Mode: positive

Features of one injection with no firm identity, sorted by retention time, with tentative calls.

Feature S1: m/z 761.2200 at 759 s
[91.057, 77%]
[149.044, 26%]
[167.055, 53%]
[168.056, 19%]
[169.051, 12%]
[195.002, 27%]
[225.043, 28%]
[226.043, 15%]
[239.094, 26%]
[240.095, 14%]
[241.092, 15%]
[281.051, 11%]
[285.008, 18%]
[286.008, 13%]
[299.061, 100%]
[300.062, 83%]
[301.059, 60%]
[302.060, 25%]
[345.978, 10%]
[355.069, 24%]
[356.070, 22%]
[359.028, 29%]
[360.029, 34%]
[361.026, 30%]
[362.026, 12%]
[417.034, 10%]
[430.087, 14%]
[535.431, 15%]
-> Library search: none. Formula: undetermined. Fragments with one fitting formula: 149.044 C5H9O5+.

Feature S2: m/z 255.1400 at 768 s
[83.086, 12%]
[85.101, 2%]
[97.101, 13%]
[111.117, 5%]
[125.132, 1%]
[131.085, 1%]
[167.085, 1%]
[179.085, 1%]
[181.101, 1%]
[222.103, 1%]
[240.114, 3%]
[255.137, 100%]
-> Best ion formula, uncertain: C17H19O2+.
Peak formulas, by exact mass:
- 83.086 C6H11+
- 85.101 C6H13+
- 97.101 C7H13+
- 131.085 C10H11+
- 167.085 C13H11+ (loss of C4H8O2)
- 179.085 C14H11+ (loss of C3H8O2)
- 181.101 C14H13+ (loss of C3H6O2)
- 240.114 C16H16O2+•
- 255.137 precursor

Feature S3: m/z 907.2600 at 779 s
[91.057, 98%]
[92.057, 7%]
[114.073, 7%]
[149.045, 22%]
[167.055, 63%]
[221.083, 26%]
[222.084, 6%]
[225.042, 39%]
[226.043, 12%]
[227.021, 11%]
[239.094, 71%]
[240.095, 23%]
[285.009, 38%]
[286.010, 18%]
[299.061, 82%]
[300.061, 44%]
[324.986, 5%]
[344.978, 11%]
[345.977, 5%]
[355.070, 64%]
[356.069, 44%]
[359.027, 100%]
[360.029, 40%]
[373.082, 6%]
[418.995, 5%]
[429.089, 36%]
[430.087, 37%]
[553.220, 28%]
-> Likely siloxane background ion.

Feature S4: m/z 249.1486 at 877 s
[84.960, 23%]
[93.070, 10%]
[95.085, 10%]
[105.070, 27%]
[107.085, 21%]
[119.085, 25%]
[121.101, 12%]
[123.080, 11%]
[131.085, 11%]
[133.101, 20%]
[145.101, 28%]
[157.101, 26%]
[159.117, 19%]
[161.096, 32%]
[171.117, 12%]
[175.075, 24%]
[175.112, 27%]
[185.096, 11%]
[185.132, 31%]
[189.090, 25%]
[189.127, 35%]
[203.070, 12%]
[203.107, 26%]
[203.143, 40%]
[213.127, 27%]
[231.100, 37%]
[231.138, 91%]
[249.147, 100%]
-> Likely formula C15H20O3 ([M+H]+, ion C15H21O3+). Class: Prenol lipids.
Peak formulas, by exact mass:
- 93.070 C7H9+
- 95.085 C7H11+
- 105.070 C8H9+
- 107.085 C8H11+
- 119.085 C9H11+
- 123.080 C8H11O+
- 131.085 C10H11+
- 157.101 C12H13+ (loss of C3H8O3)
- 161.096 C11H13O+ (loss of C4H8O2)
- 171.117 C13H15+ (loss of C2H6O3)
- 175.075 C11H11O2+ (loss of C4H10O)
- 175.112 C12H15O+ (loss of C3H6O2)
- 185.096 C13H13O+ (loss of C2H8O2)
- 185.132 C14H17+ (loss of CH2O2 + H2O)
- 189.090 C12H13O2+ (loss of C3H8O)
- 189.127 C13H17O+ (loss of C2H4O2)
- 203.107 C13H15O2+ (loss of C2H6O)
- 203.143 C14H19O+ (loss of CH2O2)
- 213.127 C15H17O+ (loss of 2 H2O)
- 231.138 C15H19O2+ (loss of H2O)
- 249.147 precursor
